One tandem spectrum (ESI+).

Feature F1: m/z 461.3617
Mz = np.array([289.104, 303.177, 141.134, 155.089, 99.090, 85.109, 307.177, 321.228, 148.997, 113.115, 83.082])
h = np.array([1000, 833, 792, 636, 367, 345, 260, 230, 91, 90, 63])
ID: The ion is C29H49O4+. This scan alone may not settle the call. Much of the strong signal is not assigned to this ion. Elutes at 1006 s.

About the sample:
Organism: Homo sapiens
Instrument: LTQ Velos ETD
Preparation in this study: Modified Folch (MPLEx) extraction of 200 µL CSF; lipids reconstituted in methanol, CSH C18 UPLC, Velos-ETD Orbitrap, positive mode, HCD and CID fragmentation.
Sample: material: cerebrospinal fluid; clinical group: reference population (no known metabolic disease); method: lipidomics LC-MS/MS positive mode
Project: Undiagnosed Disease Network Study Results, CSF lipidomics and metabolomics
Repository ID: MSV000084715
